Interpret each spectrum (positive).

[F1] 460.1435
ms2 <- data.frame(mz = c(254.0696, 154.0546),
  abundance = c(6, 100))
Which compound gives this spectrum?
No annotation. tR 3.7 min.

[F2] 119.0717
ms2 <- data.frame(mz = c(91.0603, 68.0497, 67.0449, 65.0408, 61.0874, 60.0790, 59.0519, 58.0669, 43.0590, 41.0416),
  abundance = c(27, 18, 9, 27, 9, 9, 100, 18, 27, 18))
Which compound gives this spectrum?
Mass differences fit 3 H2O to 65.0408, C2H4O2 to 59.0519. By mass alone: 58.0669 C3H8N+. tR 3.7 min.

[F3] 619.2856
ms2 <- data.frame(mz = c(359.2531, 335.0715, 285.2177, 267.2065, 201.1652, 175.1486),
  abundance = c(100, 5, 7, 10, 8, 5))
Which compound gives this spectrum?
Likely the lipid LPI 20:5 (C29H47O12P, [M+H]+). tR 3.7 min.
Peaks: 175.1486 C13H19+; 201.1652 C15H21+

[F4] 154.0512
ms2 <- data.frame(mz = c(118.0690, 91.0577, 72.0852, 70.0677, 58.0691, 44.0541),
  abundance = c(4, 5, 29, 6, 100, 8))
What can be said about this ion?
Composition C4H12NO3S+; not identified further. A better scan would help confirm this. Some main peaks are unassigned, so the spectrum may be mixed. tR 3.7 min.

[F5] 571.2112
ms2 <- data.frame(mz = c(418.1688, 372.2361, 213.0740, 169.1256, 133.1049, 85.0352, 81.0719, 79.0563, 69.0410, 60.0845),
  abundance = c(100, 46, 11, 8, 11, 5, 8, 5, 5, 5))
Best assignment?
By mass alone: 81.0719 C6H9+, 79.0563 C6H7+. tR 3.7 min.

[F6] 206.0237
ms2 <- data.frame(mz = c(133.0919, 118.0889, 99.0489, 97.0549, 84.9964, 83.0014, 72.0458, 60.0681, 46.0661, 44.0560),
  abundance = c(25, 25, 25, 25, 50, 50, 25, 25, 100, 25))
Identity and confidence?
By mass alone: 72.0458 C3H6NO+, 46.0661 C2H8N+. tR 3.7 min.

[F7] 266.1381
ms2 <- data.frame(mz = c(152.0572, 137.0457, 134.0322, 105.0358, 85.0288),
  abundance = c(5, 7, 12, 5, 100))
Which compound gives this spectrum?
Best ion formula, uncertain: C14H20NO4+. The call may need more than this one scan. tR 3.7 min.
Peaks: 85.0288 C4H5O2+; 105.0358 C7H5O+

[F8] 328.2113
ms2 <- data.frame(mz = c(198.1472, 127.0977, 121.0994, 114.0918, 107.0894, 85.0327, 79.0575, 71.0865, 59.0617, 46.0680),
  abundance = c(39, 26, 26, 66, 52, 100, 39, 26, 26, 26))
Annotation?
Best ion formula, uncertain: C17H30NO5+. Some main peaks are unassigned, so the spectrum may be mixed. tR 3.7 min.

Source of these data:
Organism or sample type: Haliotis discus hannai
MS platform: ABI Sciex 5600 TripleTOF
Acclimation: 30 °C for 62 days
Material: hepatopancreas
Treatment: 31 °C acute heat for 3 hours
Method: positive ion mode, HILIC
Sample metadata: chromatography: HILIC; Acquity UPLC BEH Amide (100 x 2.1mm, 1.7µm); heat exposure: group H exposure to 31°C for 3hours
Project: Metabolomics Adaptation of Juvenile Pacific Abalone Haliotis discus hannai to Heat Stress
